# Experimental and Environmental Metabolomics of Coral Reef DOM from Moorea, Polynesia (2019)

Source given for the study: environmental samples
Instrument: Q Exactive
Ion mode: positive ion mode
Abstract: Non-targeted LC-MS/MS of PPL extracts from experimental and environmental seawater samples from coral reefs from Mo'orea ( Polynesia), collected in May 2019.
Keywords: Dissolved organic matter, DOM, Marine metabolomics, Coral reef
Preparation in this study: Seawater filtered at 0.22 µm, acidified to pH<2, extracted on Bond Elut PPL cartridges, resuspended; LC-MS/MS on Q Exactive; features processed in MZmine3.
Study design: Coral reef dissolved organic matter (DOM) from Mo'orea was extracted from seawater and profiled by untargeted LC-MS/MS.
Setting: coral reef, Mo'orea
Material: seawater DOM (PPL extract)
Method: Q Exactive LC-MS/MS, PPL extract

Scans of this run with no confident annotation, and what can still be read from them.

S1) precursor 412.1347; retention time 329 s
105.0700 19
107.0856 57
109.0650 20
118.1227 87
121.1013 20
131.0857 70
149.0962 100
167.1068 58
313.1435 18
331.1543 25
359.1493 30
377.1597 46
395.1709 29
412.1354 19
Low-mass fragments fit 167.1068 C10H15O2+, 149.0962 C10H13O+, 131.0857 C10H11+, 121.1013 C9H13+, 118.1227 C6H16NO+, 109.0650 C7H9O+, 107.0856 C8H11+, 105.0700 C8H9+. No formula scored well. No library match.

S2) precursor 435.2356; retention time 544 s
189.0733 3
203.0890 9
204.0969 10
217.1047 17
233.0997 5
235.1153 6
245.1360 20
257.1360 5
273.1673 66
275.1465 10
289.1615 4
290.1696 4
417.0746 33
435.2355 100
Tentative composition C22H36NaO7+. This ion alone may not settle the call. Estimated probability 0.74.
Annotated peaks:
- 189.0733 = C6H14NaO5+
- 203.0890 = C7H16NaO5+
- 217.1047 = C8H18NaO5+
- 233.0997 = C8H18NaO6+
- 245.1360 = C10H22NaO5+
- 257.1360 = C11H22NaO5+
- 273.1673 = C12H26NaO5+
- 275.1465 = C11H24NaO6+
- 289.1615 = C12H26NaO6+
- 435.2355 = C22H36NaO7+ precursor

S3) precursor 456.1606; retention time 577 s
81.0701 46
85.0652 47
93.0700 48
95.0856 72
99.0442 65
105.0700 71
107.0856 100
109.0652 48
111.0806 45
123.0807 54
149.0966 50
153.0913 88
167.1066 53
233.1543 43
Low-mass fragments fit 153.0913 C9H13O2+, 149.0966 C10H13O+, 123.0807 C8H11O+, 111.0806 C7H11O+, 109.0652 C7H9O+, 107.0856 C8H11+, 105.0700 C8H9+, 99.0442 C5H7O2+, 95.0856 C7H11+, 93.0700 C7H9+, 85.0652 C5H9O+, 81.0701 C6H9+. Candidate ion formulas, none certain: C31H22NO3+ (100% of fragment height); C28H23FNO4+ (100% of fragment height). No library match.
